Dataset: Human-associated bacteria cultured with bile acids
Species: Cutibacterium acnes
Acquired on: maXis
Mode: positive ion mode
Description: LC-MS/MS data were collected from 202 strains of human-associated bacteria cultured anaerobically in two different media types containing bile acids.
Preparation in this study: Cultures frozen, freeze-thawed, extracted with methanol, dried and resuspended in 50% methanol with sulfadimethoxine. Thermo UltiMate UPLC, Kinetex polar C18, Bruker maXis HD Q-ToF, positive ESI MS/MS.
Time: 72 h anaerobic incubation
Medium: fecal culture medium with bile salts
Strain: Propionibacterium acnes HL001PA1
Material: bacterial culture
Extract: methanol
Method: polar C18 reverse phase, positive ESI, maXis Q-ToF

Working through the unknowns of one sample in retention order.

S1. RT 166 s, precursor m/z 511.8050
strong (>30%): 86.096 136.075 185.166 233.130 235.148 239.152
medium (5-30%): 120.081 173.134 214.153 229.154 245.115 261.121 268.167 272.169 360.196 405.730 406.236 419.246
Low-mass fragments fit 120.081 C8H10N+, 86.096 C5H12N+. Commonly read as 120.081 (phenylalanine immonium), 86.096 (leucine or isoleucine immonium), though other structures fit. No confident formula. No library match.

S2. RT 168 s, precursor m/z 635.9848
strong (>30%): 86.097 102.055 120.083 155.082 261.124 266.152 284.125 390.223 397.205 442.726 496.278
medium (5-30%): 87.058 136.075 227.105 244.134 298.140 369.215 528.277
Low-mass fragments fit 136.075 C8H10NO+, 102.055 C4H8NO2+, 86.097 C5H12N+. Commonly read as 136.075 (tyrosine immonium), 86.097 (leucine or isoleucine immonium), though other structures fit. No confident formula. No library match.

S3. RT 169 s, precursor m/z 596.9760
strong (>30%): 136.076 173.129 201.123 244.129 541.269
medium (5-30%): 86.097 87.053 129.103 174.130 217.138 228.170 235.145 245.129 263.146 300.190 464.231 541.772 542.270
Low-mass fragments fit 173.129 C8H17N2O2+, 136.076 C8H10NO+. Commonly read as 136.076 (tyrosine immonium), though other structures fit. No confident formula. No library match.

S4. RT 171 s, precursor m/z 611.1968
strong (>30%): 303.086 [C16H15O6+]
medium (5-30%): 85.029 [C4H5O2+] 129.055 [C6H9O3+] 153.019 [C7H5O4+] 177.054 [C10H9O3+] 195.028 [C9H7O5+] 263.055 [C13H11O6+] 301.071 [C16H13O6+] 304.090
weak (<5%): 179.034 219.030 245.045 281.066 302.075 305.093 315.088 345.097 369.097
[M+H]+ of C28H34O15; a weak lead is Hesperidin, COc1ccc(C2CC(=O)c3c(O)cc(OC4OC(COC5OC(C)C(O)C(O)C5O)C(O)C(O)C4O)cc3O2)cc1O or something close to it. Likely class: Flavonoids.
Chance of each structure for C28H34O15 [M+H]+: Hesperidin, COc1ccc(C2CC(=O)c3c(O)cc(OC4OC(COC5OC(C)C(O)C(O)C5O)C(O)C(O)C4O)cc3O2)cc1O: 0.52; Neohesperidin, COc1ccc(C2CC(=O)c3c(O)cc(OC4OC(CO)C(O)C(O)C4OC4OC(C)C(O)C(O)C4O)cc3O2)cc1O: 0.15; other: 0.33

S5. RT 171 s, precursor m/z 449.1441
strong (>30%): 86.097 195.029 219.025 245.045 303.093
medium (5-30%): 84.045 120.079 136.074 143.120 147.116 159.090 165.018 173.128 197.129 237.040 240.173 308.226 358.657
Low-mass fragments fit 86.097 C5H12N+. Commonly read as 86.097 (leucine or isoleucine immonium), though other structures fit. No confident formula. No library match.

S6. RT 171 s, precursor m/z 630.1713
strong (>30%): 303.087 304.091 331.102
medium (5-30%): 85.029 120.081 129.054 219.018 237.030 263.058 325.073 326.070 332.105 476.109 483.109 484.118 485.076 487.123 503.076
Low-mass fragments fit 120.081 C8H10N+, 85.029 C4H5O2+. Candidate ion formulas, none certain: C32H28N3O11+ (97% of fragment height). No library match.

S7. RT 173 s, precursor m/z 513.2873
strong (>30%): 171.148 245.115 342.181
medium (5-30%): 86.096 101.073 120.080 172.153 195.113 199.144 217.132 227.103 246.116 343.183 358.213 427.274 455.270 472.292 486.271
Low-mass fragments fit 86.096 C5H12N+. No confident formula. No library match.

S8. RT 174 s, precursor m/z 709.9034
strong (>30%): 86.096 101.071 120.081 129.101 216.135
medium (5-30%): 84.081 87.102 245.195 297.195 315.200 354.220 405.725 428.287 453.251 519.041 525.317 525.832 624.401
Low-mass fragments fit 120.081 C8H10N+, 101.071 C4H9N2O+, 84.081 C5H10N+. Commonly read as 120.081 (phenylalanine immonium), 84.081 (lysine or pipecolate immonium), though other structures fit. No confident formula. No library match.

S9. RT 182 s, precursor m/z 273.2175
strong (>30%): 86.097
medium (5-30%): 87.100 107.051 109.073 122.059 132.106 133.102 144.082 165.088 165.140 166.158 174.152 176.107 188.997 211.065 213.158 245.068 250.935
The ion is C14H29N2O3+. A better scan would help confirm this.

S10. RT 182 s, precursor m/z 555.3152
strong (>30%): 86.097 [C5H12N+] 120.080 [C8H10N+] 233.165 [C14H21N2O+] 295.166 [C15H23N2O4+]
medium (5-30%): 113.076 115.086 [C5H11N2O+] 155.117 182.078 226.115 231.123 [C11H19O5+] 234.166 244.092 [C9H14N3O5+] 261.160 [C15H21N2O2+] 262.165 [C12H24NO5+] 296.167 365.249 [C25H33O2+] 489.305 519.314
Ion formula probably C30H43N4O6+. A better scan would help confirm this.

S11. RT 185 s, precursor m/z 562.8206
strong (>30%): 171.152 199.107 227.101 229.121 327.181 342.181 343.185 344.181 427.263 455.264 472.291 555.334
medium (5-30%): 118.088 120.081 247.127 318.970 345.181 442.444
Low-mass fragments fit 120.081 C8H10N+. Commonly read as 120.081 (phenylalanine immonium), though other structures fit. No confident formula. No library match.

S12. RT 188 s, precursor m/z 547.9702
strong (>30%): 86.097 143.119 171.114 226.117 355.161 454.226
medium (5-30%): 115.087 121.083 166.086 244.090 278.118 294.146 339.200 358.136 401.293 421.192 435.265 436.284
Low-mass fragments fit 143.119 C7H15N2O+, 115.087 C5H11N2O+, 86.097 C5H12N+. Commonly read as 86.097 (leucine or isoleucine immonium), though other structures fit. No confident formula. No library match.

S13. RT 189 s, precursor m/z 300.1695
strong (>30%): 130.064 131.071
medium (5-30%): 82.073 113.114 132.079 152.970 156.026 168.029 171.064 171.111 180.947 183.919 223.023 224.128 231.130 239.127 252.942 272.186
The ion is C17H22N3O2+. A better scan would help confirm this. Some main peaks are unassigned, so the spectrum may be mixed.

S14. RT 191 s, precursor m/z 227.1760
strong (>30%): 86.096 [C5H12N+] 154.160
medium (5-30%): 84.083 87.100 91.949 92.059 98.098 114.092 [C6H12NO+] 138.042 156.985 182.154 [C11H20NO+ loss of CH3NO] 198.928 199.183 227.173 [precursor]
weak (<5%): 97.973 100.934 115.102 191.036
Ion C12H23N2O2+, likely [M+H]+ of C12H22N2O2; structure open. Likely class: Carboxylic acids and derivatives. A better scan would help confirm this.
Chance of each structure for C12H22N2O2 [M+H]+: Cyclo(L-leucyl-leucyl), CC(C)CC1NC(=O)C(CC(C)C)NC1=O: 0.30; Cyclo-(Leu-Ile), CCC(C)C1N=C(O)C(CC(C)C)N=C1O: 0.09; cyclo(L-isoleucyl-isoleucyl), CCC(C)C1NC(=O)C(C(C)CC)NC1=O: 0.05; other: 0.56

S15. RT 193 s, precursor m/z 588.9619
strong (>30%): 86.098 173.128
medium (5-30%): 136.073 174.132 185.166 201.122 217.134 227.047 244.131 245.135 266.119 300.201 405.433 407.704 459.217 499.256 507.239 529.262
Low-mass fragments fit 173.128 C8H17N2O2+. No confident formula. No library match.
